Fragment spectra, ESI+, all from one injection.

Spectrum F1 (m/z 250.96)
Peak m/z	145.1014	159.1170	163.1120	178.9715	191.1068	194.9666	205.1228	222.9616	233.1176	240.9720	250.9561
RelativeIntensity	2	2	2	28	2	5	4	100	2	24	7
Likely inorganic or metal-containing ion. Retention 6.9 min.

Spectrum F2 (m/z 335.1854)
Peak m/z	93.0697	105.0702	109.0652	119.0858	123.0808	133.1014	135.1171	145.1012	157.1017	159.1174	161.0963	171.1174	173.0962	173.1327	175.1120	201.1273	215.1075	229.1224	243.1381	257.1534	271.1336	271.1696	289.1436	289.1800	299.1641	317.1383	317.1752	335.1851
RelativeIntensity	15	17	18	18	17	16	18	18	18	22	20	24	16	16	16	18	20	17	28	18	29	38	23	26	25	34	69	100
Small ions: 173.1327 C13H17+, 171.1174 C13H15+, 159.1174 C12H15+, 157.1017 C12H13+, 145.1012 C11H13+, 135.1171 C10H15+, 133.1014 C10H13+, 123.0808 C8H11O+, 119.0858 C9H11+, 109.0652 C7H9O+, 105.0702 C8H9+, 93.0697 C7H9+. Retention 6.9 min.

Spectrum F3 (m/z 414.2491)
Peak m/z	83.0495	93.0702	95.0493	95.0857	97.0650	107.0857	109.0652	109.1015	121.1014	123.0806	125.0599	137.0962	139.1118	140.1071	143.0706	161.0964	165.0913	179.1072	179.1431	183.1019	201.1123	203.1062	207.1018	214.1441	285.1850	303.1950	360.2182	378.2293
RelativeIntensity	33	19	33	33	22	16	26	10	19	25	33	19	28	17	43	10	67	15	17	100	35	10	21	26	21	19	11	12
Small ions: 143.0706 C7H11O3+, 125.0599 C7H9O2+, 123.0806 C8H11O+, 121.1014 C9H13+, 109.1015 C8H13+, 109.0652 C7H9O+, 107.0857 C8H11+, 97.0650 C6H9O+, 95.0857 C7H11+, 95.0493 C6H7O+, 93.0702 C7H9+, 83.0495 C5H7O+. Retention 6.9 min.

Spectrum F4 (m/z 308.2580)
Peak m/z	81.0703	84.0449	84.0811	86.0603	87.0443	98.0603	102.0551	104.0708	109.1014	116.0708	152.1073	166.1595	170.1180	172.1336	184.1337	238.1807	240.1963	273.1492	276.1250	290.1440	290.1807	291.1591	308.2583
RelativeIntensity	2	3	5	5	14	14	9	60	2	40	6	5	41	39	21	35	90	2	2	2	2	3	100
Small ions: 172.1336 C9H18NO2+, 170.1180 C9H16NO2+, 166.1595 C11H20N+, 152.1073 C9H14NO+, 116.0708 C5H10NO2+, 104.0708 C4H10NO2+, 102.0551 C4H8NO2+, 98.0603 C5H8NO+, 87.0443 C4H7O2+, 86.0603 C4H8NO+, 84.0811 C5H10N+. Retention 7.0 min.

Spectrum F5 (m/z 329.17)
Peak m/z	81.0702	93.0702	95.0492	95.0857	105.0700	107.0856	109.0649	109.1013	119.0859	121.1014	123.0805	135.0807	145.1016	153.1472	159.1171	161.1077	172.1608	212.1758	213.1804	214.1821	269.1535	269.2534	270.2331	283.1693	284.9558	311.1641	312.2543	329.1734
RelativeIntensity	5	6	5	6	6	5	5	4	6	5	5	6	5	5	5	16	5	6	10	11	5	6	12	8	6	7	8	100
Small ions: 161.1077 C10H13N2+, 159.1171 C12H15+, 145.1016 C11H13+, 135.0807 C9H11O+, 121.1014 C9H13+, 119.0859 C9H11+, 109.1013 C8H13+, 109.0649 C7H9O+, 107.0856 C8H11+, 105.0700 C8H9+, 95.0857 C7H11+, 95.0492 C6H7O+, 93.0702 C7H9+, 81.0702 C6H9+. Retention 7.1 min.

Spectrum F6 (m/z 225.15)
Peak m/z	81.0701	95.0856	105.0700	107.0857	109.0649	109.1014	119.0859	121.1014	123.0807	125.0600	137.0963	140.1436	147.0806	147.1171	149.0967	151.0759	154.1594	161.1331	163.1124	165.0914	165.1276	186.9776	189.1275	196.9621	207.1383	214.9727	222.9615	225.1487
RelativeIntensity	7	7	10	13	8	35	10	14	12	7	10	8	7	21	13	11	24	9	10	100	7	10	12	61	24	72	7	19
Small ions: 163.1124 C11H15O+, 161.1331 C12H17+, 149.0967 C10H13O+, 147.1171 C11H15+, 137.0963 C9H13O+, 125.0600 C7H9O2+, 123.0807 C8H11O+, 121.1014 C9H13+, 119.0859 C9H11+, 109.1014 C8H13+, 109.0649 C7H9O+, 107.0857 C8H11+, 105.0700 C8H9+, 95.0856 C7H11+, 81.0701 C6H9+. Retention 7.1 min.

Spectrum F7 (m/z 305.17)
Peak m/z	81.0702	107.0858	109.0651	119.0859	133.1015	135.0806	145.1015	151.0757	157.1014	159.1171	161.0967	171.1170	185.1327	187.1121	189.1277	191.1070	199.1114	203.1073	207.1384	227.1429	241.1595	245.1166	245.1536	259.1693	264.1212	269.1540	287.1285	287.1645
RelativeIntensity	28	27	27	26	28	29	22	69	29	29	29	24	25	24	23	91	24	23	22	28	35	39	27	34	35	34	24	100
Reads as calcium adduct ion (CaC13H31NO2S+). Retention 7.1 min.

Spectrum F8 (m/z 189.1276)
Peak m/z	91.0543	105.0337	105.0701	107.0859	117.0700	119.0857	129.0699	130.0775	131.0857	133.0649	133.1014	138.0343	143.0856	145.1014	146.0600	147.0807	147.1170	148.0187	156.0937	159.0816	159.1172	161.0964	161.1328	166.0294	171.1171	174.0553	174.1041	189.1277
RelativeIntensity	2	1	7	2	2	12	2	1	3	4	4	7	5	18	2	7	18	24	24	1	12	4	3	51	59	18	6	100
Small ions: 171.1171 C13H15+, 159.1172 C12H15+, 147.1170 C11H15+, 145.1014 C11H13+, 143.0856 C11H11+, 133.1014 C10H13+, 131.0857 C10H11+, 119.0857 C9H11+, 105.0701 C8H9+. Retention 7.2 min.

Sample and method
Organism listed for the study: Pseudonitzschia
Acquired on: Q-Exactive
Study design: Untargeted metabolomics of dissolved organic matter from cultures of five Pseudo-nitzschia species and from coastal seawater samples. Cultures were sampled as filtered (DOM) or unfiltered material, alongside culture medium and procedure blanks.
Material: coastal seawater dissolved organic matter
Extract: unfiltered
Setting: coastal seawater site
Data set: Pseudonitzschia Metabolomes
Accession: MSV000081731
